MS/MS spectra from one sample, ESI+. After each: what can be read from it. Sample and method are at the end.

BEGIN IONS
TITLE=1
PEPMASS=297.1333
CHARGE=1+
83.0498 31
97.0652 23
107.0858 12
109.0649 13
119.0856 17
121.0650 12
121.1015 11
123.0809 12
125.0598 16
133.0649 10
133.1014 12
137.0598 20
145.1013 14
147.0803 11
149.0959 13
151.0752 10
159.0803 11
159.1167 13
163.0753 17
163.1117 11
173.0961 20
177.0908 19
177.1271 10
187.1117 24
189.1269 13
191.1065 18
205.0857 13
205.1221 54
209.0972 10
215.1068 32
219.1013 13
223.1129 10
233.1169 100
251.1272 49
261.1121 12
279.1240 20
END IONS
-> C15H21O6+; most likely C15H20O6 as [M+H]+. No structure assigned. Estimated probability 0.97. Eluted at 4.0 min.
Peak formulas, by exact mass: 83.0498 C5H7O+; 97.0652 C6H9O+; 107.0858 C8H11+; 109.0649 C7H9O+; 119.0856 C9H11+; 121.0650 C8H9O+; 121.1015 C9H13+; 123.0809 C8H11O+; 125.0598 C7H9O2+; 133.0649 C9H9O+; 133.1014 C10H13+; 137.0598 C8H9O2+; 145.1013 C11H13+; 147.0803 C10H11O+; 149.0959 C10H13O+; 151.0752 C9H11O2+; 159.0803 C11H11O+; 159.1167 C12H15+; 163.0753 C10H11O2+; 163.1117 C11H15O+; 173.0961 C12H13O+; 177.0908 C11H13O2+; 177.1271 C12H17O+; 187.1117 C13H15O+; 191.1065 C12H15O2+; 205.0857 C12H13O3+ (loss of C3H8O3); 205.1221 C13H17O2+ (loss of C2H4O4); 215.1068 C14H15O2+ (loss of CH6O4); 261.1121 C15H17O4+ (loss of 2 H2O); 279.1240 C15H19O5+ (loss of H2O)

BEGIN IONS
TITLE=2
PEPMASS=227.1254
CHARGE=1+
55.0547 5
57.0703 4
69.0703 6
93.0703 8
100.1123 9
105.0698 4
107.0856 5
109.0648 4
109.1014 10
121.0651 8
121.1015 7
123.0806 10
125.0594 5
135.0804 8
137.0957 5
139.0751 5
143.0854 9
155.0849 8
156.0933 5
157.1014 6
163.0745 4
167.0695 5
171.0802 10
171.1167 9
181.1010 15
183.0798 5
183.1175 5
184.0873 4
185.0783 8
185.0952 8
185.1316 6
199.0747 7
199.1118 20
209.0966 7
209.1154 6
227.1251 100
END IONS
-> Mass differences fit H2O to 209.1154, C3H6 to 185.0783. Fragments with one fitting formula: 69.0703 C5H9+, 57.0703 C4H9+, 55.0547 C4H7+. Eluted at 4.0 min.

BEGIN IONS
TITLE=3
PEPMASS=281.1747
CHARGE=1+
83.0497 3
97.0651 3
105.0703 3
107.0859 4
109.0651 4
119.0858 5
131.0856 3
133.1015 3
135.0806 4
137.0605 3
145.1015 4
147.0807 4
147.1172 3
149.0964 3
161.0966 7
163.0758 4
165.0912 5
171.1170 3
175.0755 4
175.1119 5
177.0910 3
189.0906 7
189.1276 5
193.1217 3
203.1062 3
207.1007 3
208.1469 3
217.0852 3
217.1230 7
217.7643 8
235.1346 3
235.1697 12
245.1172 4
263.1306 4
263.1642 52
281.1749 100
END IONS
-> C16H25O4+; most likely C16H24O4 as [M+H]+. No structure assigned. Estimated probability 0.81. Eluted at 4.2 min.
Peak formulas, by exact mass: 83.0497 C5H7O+; 97.0651 C6H9O+; 105.0703 C8H9+; 107.0859 C8H11+; 109.0651 C7H9O+; 119.0858 C9H11+; 131.0856 C10H11+; 133.1015 C10H13+; 135.0806 C9H11O+; 137.0605 C8H9O2+; 145.1015 C11H13+; 147.0807 C10H11O+; 147.1172 C11H15+; 149.0964 C10H13O+; 161.0966 C11H13O+; 163.0758 C10H11O2+; 165.0912 C10H13O2+; 171.1170 C13H15+; 175.1119 C12H15O+; 177.0910 C11H13O2+; 189.1276 C13H17O+ (loss of C3H8O3); 217.1230 C14H17O2+ (loss of C2H8O2); 235.1346 C14H19O3+ (loss of C2H6O); 235.1697 C15H23O2+ (loss of CH2O2); 263.1642 C16H23O3+ (loss of H2O); 281.1749 C16H25O4+ (precursor)

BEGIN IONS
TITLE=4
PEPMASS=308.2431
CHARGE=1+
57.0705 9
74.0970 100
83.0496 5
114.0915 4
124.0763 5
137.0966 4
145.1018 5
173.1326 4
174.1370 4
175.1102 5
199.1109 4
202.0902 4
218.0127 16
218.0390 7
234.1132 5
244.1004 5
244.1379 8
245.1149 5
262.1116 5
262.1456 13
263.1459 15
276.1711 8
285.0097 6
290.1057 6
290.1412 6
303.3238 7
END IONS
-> Fragments with one fitting formula: 74.0970 C4H12N+, 57.0705 C4H9+. Candidate ion formulas, none certain: C15H34NO5+ (32% of fragment height). Eluted at 4.2 min.

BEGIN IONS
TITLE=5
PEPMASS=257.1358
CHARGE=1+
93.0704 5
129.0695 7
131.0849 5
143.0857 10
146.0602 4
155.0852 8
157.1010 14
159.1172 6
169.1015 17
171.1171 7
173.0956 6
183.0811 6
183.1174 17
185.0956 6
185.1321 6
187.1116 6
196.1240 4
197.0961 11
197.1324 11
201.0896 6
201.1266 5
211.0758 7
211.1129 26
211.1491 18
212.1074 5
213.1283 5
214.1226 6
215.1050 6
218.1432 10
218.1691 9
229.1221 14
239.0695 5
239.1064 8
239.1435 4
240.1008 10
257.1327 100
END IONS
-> Fragments with one fitting formula: 171.1171 C13H15+, 169.1015 C13H13+, 159.1172 C12H15+, 146.0602 C9H8NO+, 143.0857 C11H11+, 93.0704 C7H9+. Eluted at 4.3 min.

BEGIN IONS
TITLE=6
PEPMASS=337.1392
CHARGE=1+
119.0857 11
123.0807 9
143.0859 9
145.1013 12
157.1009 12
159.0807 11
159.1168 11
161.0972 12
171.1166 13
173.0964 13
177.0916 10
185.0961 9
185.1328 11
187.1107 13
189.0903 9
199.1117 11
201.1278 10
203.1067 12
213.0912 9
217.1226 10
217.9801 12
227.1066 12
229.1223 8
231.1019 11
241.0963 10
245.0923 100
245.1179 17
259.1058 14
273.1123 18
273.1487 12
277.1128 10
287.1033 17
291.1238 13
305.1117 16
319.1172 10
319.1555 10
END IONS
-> Best ion formula, uncertain: C16H21N2O6+. The call may need more than this one scan. Estimated probability 0.61. Eluted at 4.3 min.
Peak formulas, by exact mass: 119.0857 C9H11+; 123.0807 C8H11O+; 143.0859 C11H11+; 145.1013 C11H13+; 157.1009 C12H13+; 159.0807 C11H11O+; 159.1168 C12H15+; 161.0972 C11H13O+; 171.1166 C13H15+; 173.0964 C12H13O+; 177.0916 C11H13O2+; 185.0961 C13H13O+; 185.1328 C14H17+; 199.1117 C14H15O+; 201.1278 C14H17O+; 203.1067 C13H15O2+; 213.0912 C14H13O2+; 217.1226 C14H17O2+; 227.1066 C15H15O2+; 229.1223 C15H17O2+; 231.1019 C14H15O3+; 245.0923 C13H13N2O3+ (loss of C3H8O3); 245.1179 C15H17O3+ (loss of CH4N2O3); 259.1058 C11H17NO6+•; 287.1033 C15H15N2O4+ (loss of CH6O2)

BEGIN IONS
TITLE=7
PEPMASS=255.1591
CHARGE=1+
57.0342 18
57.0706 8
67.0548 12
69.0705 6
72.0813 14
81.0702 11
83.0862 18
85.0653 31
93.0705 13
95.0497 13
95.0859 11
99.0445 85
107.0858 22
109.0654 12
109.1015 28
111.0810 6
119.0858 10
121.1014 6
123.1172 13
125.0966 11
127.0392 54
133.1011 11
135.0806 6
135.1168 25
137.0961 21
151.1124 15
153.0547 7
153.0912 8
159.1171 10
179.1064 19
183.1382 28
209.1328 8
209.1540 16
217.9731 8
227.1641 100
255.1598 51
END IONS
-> Best ion formula, uncertain: C14H23O4+. Estimated probability 0.89. Eluted at 5.5 min.
Peak formulas, by exact mass: 57.0342 C3H5O+; 57.0706 C4H9+; 67.0548 C5H7+; 69.0705 C5H9+; 81.0702 C6H9+; 83.0862 C6H11+; 85.0653 C5H9O+; 93.0705 C7H9+; 95.0497 C6H7O+; 95.0859 C7H11+; 99.0445 C5H7O2+; 107.0858 C8H11+; 109.0654 C7H9O+; 109.1015 C8H13+; 111.0810 C7H11O+; 119.0858 C9H11+; 121.1014 C9H13+; 123.1172 C9H15+; 125.0966 C8H13O+; 127.0392 C6H7O3+; 133.1011 C10H13+; 135.0806 C9H11O+; 135.1168 C10H15+; 137.0961 C9H13O+; 151.1124 C10H15O+; 153.0547 C8H9O3+; 153.0912 C9H13O2+; 159.1171 C12H15+ (loss of C2H8O4); 179.1064 C11H15O2+ (loss of C3H8O2); 183.1382 C11H19O2+ (loss of C3H4O2); 209.1540 C13H21O2+ (loss of CH2O2); 227.1641 C13H23O3+ (loss of CO); 255.1598 C14H23O4+ (precursor)

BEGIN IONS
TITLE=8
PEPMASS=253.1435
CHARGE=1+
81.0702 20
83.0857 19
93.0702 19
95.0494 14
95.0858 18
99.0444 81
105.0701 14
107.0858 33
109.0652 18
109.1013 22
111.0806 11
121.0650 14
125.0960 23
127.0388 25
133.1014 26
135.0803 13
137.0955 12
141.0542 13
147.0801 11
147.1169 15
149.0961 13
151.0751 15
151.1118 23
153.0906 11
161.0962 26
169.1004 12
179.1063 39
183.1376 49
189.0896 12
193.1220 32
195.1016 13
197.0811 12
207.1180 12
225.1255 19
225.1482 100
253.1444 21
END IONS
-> Ion formula C14H21O4+; adduct and structure open. Estimated probability 1.00. Eluted at 5.5 min.
Peak formulas, by exact mass: 81.0702 C6H9+; 83.0857 C6H11+; 93.0702 C7H9+; 95.0494 C6H7O+; 95.0858 C7H11+; 99.0444 C5H7O2+; 105.0701 C8H9+; 107.0858 C8H11+; 109.0652 C7H9O+; 109.1013 C8H13+; 111.0806 C7H11O+; 121.0650 C8H9O+; 125.0960 C8H13O+; 127.0388 C6H7O3+; 133.1014 C10H13+; 135.0803 C9H11O+; 141.0542 C7H9O3+; 147.0801 C10H11O+; 147.1169 C11H15+; 149.0961 C10H13O+; 151.0751 C9H11O2+; 151.1118 C10H15O+; 153.0906 C9H13O2+; 161.0962 C11H13O+ (loss of C3H8O3); 179.1063 C11H15O2+ (loss of C3H6O2); 183.1376 C11H19O2+ (loss of C3H2O2); 193.1220 C12H17O2+ (loss of C2H4O2); 195.1016 C11H15O3+ (loss of C3H6O); 197.0811 C10H13O4+ (loss of C4H8); 253.1444 C14H21O4+ (precursor)

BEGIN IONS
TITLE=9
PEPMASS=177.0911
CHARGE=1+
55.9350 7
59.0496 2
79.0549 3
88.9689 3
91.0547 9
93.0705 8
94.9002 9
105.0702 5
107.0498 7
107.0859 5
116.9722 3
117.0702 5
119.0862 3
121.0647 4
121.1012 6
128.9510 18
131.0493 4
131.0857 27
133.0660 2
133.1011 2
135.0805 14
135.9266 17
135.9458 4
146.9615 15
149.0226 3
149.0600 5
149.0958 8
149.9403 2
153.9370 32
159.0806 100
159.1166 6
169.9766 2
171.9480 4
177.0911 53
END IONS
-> C11H13O2+; most likely C11H12O2 as [M+H]+. No structure assigned. Estimated probability 0.84. Eluted at 5.6 min.
Peak formulas, by exact mass: 91.0547 C7H7+ (loss of C4H6O2); 93.0705 C7H9+ (loss of C4H4O2); 105.0702 C8H9+ (loss of C3H4O2); 107.0498 C7H7O+ (loss of C4H6O); 107.0859 C8H11+ (loss of C3H2O2); 117.0702 C9H9+ (loss of C2H4O2); 121.1012 C9H13+ (loss of C2O2); 131.0857 C10H11+ (loss of CH2O2); 135.0805 C9H11O+ (loss of C2H2O); 149.0600 C9H9O2+ (loss of C2H4); 149.0958 C10H13O+ (loss of CO); 159.0806 C11H11O+ (loss of H2O); 177.0911 C11H13O2+ (precursor)

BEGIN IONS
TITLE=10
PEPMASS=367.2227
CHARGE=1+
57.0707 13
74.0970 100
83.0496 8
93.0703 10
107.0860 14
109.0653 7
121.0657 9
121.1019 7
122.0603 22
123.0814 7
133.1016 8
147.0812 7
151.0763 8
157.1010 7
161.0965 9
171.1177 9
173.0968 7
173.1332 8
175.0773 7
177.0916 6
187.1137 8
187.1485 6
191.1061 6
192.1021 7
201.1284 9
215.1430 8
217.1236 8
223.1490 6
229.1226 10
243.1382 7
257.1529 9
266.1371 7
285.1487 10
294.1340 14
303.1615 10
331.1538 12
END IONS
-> Fragments with one fitting formula: 173.1332 C13H17+, 171.1177 C13H15+, 151.0763 C9H11O2+, 133.1016 C10H13+, 122.0603 C7H8NO+, 121.1019 C9H13+, 121.0657 C8H9O+, 109.0653 C7H9O+, 107.0860 C8H11+, 93.0703 C7H9+, 83.0496 C5H7O+, 74.0970 C4H12N+. Candidate ion formulas, none certain: C19H31N2O5+ (73% of fragment height). Eluted at 5.9 min.

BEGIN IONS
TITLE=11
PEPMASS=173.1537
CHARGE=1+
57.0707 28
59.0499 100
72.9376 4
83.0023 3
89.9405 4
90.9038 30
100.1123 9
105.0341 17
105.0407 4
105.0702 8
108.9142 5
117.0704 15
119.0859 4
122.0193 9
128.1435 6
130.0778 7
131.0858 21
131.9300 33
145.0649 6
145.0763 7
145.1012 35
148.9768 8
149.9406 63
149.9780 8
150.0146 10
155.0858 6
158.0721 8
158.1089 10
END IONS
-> Ion formula C10H21O2+; adduct and structure open. Another ion of the same compound would help confirm this. Eluted at 6.0 min.

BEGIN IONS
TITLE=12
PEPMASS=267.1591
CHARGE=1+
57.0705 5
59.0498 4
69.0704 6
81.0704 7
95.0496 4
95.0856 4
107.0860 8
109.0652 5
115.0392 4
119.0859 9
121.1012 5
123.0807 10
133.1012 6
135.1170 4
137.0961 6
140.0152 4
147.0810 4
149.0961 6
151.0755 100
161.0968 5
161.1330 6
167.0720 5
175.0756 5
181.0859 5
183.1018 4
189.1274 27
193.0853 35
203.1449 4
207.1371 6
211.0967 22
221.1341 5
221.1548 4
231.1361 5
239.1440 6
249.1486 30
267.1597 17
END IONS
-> C15H23O4+; most likely C15H22O4 as [M+H]+. No structure assigned. Estimated probability 0.79. Eluted at 6.1 min.
Peak formulas, by exact mass: 57.0705 C4H9+; 59.0498 C3H7O+; 69.0704 C5H9+; 81.0704 C6H9+; 95.0496 C6H7O+; 107.0860 C8H11+; 109.0652 C7H9O+; 119.0859 C9H11+; 121.1012 C9H13+; 123.0807 C8H11O+; 133.1012 C10H13+; 135.1170 C10H15+; 137.0961 C9H13O+; 147.0810 C10H11O+; 149.0961 C10H13O+; 151.0755 C9H11O2+; 161.0968 C11H13O+; 161.1330 C12H17+; 181.0859 C10H13O3+ (loss of C5H10O); 189.1274 C13H17O+ (loss of C2H6O3); 211.0967 C11H15O4+ (loss of C4H8); 221.1548 C14H21O2+ (loss of CH2O2); 249.1486 C15H21O3+ (loss of H2O); 267.1597 C15H23O4+ (precursor)

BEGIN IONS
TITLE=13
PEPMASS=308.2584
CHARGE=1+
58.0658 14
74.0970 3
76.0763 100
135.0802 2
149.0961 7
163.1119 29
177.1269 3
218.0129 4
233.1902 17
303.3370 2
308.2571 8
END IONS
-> C19H34NO2+; most likely C19H33NO2 as [M+H]+. No structure assigned. Estimated probability 0.89. Eluted at 6.7 min.
Peak formulas, by exact mass: 58.0658 C3H8N+; 76.0763 C3H10NO+; 149.0961 C10H13O+; 163.1119 C11H15O+; 233.1902 C16H25O+ (loss of C3H9NO); 308.2571 C19H34NO2+ (precursor)

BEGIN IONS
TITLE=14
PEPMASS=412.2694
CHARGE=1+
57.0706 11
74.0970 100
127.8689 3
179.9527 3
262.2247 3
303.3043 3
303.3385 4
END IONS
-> Best ion formula, uncertain: C22H38NO6+. Estimated probability 0.55. Eluted at 6.7 min.
Peak formulas, by exact mass: 57.0706 C4H9+; 74.0970 C4H12N+

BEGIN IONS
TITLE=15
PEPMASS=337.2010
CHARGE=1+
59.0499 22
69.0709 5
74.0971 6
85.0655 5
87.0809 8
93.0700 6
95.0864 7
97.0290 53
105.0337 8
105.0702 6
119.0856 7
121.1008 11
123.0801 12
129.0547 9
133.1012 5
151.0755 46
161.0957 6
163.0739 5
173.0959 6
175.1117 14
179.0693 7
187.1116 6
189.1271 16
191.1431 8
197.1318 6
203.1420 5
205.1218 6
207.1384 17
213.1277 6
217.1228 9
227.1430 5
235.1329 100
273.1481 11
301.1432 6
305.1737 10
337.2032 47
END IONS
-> C19H29O5+; most likely C19H28O5 as [M+H]+. No structure assigned. Estimated probability 0.79. Eluted at 6.8 min.
Peak formulas, by exact mass: 59.0499 C3H7O+; 69.0709 C5H9+; 85.0655 C5H9O+; 87.0809 C5H11O+; 93.0700 C7H9+; 95.0864 C7H11+; 97.0290 C5H5O2+; 105.0337 C7H5O+; 105.0702 C8H9+; 119.0856 C9H11+; 121.1008 C9H13+; 123.0801 C8H11O+; 129.0547 C6H9O3+; 133.1012 C10H13+; 151.0755 C9H11O2+; 161.0957 C11H13O+; 173.0959 C12H13O+; 175.1117 C12H15O+; 187.1116 C13H15O+; 189.1271 C13H17O+; 191.1431 C13H19O+; 207.1384 C13H19O2+; 217.1228 C14H17O2+; 227.1430 C16H19O+; 235.1329 C14H19O3+; 337.2032 C19H29O5+ (precursor)

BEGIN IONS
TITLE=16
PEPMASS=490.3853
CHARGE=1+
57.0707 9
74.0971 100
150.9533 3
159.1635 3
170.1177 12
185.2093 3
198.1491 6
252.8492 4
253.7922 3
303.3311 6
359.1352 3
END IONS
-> Fragments with one fitting formula: 170.1177 C9H16NO2+, 74.0971 C4H12N+. Candidate ion formulas, none certain: C25H52N3O6+ (50% of fragment height). Eluted at 6.9 min.

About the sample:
Source given for the study: environmental samples
MS platform: Q Exactive HF
Study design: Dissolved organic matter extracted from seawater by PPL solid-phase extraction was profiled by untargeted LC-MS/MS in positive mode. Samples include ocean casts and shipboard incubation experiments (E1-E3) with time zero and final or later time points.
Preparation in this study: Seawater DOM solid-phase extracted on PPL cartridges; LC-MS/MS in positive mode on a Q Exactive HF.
Setting: ocean cast 36
Method: LC-MS/MS positive mode, Q Exactive HF
Material: seawater dissolved organic matter
Extract: PPL solid-phase extraction
Data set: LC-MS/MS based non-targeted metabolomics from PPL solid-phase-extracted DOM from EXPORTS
